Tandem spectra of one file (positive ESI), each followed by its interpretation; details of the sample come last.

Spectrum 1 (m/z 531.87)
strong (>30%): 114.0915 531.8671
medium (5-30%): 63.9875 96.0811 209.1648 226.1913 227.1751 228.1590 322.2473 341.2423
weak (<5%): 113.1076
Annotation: Low-mass fragments fit 114.0915 C6H12NO+, 96.0811 C6H10N+. tR 155 s.

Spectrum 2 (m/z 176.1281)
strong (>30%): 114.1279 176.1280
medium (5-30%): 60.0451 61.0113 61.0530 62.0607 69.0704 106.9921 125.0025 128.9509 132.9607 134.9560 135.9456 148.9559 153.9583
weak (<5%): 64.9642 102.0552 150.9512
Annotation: Low-mass fragments fit 114.1279 C7H16N+, 102.0552 C4H8NO2+, 69.0704 C5H9+, 62.0607 C2H8NO+, 60.0451 C2H6NO+. tR 71 s.

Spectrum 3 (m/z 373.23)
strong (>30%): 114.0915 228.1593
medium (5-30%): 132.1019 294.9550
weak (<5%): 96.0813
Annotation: Low-mass fragments fit 132.1019 C6H14NO2+, 114.0915 C6H12NO+. tR 114 s.

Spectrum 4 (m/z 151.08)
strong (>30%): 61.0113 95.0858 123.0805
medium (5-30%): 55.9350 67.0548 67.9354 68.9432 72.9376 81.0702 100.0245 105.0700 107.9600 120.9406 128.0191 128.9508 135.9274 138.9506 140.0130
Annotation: Unassigned. tR 191 s.

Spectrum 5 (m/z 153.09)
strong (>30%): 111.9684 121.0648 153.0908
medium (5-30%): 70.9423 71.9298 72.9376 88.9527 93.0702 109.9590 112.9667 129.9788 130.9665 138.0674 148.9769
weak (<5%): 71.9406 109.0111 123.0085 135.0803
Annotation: Low-mass fragments fit 121.0648 C8H9O+, 93.0702 C7H9+. tR 190 s.

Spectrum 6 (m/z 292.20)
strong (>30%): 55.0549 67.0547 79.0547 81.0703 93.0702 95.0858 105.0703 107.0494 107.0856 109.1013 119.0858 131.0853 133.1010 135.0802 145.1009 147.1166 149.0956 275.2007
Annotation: Low-mass fragments fit 147.1166 C11H15+, 145.1009 C11H13+, 133.1010 C10H13+, 131.0853 C10H11+, 109.1013 C8H13+, 107.0856 C8H11+, 95.0858 C7H11+, 93.0702 C7H9+, 81.0703 C6H9+, 79.0547 C6H7+, 67.0547 C5H7+, 55.0549 C4H7+. tR 199 s.

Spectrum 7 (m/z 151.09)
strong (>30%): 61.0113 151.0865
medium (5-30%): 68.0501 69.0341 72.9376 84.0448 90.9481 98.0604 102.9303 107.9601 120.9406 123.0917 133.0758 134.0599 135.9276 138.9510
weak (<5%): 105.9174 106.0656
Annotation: Unknown. tR 81 s.

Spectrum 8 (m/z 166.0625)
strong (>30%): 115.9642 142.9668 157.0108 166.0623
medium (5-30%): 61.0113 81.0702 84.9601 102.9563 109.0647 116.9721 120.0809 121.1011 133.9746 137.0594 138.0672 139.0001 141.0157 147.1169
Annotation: Low-mass fragments fit 109.0647 C7H9O+. tR 191 s.

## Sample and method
Species: Euphorbiaceae
MS platform: Q-Exactive Plus
Preparation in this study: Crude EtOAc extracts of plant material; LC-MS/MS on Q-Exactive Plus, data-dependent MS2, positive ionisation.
Extract: ethyl acetate
Setting: New Caledonia
Material: plant crude extract
Method: Q-Exactive Plus, ddMS2, positive mode
Data set: New Caledonian Euphorbiaceae part2
